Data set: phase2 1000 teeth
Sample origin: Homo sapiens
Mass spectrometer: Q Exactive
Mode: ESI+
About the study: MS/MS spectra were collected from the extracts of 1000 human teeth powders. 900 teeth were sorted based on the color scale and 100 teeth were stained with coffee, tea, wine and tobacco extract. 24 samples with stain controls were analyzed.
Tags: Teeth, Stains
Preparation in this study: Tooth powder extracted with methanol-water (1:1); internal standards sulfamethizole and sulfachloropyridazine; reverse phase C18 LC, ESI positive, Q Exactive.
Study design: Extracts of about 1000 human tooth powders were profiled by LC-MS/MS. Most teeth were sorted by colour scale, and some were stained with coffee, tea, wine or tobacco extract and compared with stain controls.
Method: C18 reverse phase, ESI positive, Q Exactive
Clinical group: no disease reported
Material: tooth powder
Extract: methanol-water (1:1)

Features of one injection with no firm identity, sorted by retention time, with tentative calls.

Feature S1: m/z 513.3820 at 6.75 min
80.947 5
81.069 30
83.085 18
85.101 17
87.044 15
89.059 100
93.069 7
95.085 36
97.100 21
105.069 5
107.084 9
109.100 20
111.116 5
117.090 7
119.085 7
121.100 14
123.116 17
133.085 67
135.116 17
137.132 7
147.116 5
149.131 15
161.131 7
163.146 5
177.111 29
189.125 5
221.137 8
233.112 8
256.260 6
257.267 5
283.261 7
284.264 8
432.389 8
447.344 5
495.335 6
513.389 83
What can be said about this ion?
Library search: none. No confident formula. Low-mass fragments fit 161.131 C12H17+, 149.131 C11H17+, 147.116 C11H15+, 137.132 C10H17+, 135.116 C10H15+, 133.085 C6H13O3+, 123.116 C9H15+, 121.100 C9H13+, 119.085 C9H11+, 117.090 C6H13O2+, 109.100 C8H13+, 107.084 C8H11+, 105.069 C8H9+, 97.100 C7H13+, 95.085 C7H11+, 93.069 C7H9+, 89.059 C4H9O2+, 87.044 C4H7O2+, 85.101 C6H13+, 83.085 C6H11+, 81.069 C6H9+. Often a marker: 133.085 (polyethylene glycol unit), 89.059 (polyethylene glycol unit); isomers are possible.

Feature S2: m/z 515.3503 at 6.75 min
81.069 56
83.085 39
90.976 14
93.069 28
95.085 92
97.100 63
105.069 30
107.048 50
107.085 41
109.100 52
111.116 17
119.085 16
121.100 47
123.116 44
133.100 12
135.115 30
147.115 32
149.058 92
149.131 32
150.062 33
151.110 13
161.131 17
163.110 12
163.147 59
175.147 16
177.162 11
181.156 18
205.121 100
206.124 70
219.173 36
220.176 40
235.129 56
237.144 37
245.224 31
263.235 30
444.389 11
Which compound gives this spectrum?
Likely formula C31H44O5 ([M+NH4]+, ion C31H48NO5+). The selected precursor is its M+1 isotope peak.

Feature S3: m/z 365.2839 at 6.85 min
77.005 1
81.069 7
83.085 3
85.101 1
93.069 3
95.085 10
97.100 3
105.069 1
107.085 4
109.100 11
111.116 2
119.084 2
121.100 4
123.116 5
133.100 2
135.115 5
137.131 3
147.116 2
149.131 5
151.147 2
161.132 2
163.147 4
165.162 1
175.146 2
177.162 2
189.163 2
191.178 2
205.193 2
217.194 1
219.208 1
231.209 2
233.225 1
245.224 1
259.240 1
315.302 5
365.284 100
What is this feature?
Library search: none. Tentative formulas, best first: C23H41OS+ (100% of fragment height). Low-mass fragments fit 165.162 C12H21+, 163.147 C12H19+, 151.147 C11H19+, 149.131 C11H17+, 147.116 C11H15+, 137.131 C10H17+, 135.115 C10H15+, 133.100 C10H13+, 123.116 C9H15+, 121.100 C9H13+, 119.084 C9H11+, 111.116 C8H15+, 109.100 C8H13+, 107.085 C8H11+, 105.069 C8H9+, 97.100 C7H13+, 95.085 C7H11+, 93.069 C7H9+, 85.101 C6H13+, 83.085 C6H11+, 81.069 C6H9+.

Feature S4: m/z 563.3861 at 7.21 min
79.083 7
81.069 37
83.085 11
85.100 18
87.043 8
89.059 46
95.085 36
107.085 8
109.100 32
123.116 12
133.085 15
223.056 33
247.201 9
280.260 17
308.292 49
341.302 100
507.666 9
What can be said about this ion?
Likely formula C31H56O7 ([M+Na]+, ion C31H56NaO7+). This ion alone may not settle the call.
Peak formulas, by exact mass: 81.069 C6H9+; 83.085 C6H11+; 85.100 C6H13+; 87.043 C4H7O2+; 95.085 C7H11+; 107.085 C8H11+; 109.100 C8H13+; 123.116 C9H15+; 223.056 C9H12NaO5+; 247.201 C15H28NaO+; 341.302 C21H41O3+

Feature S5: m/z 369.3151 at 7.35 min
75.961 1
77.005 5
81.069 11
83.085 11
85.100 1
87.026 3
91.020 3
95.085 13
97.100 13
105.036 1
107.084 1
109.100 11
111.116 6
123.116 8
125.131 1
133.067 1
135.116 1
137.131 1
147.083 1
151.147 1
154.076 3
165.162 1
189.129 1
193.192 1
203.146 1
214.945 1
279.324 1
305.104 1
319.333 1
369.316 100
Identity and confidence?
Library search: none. Tentative formulas, best first: C23H45OS+ (100% of fragment height). Low-mass fragments fit 165.162 C12H21+, 151.147 C11H19+, 137.131 C10H17+, 135.116 C10H15+, 125.131 C9H17+, 123.116 C9H15+, 111.116 C8H15+, 109.100 C8H13+, 107.084 C8H11+, 97.100 C7H13+, 95.085 C7H11+, 85.100 C6H13+, 83.085 C6H11+, 81.069 C6H9+.
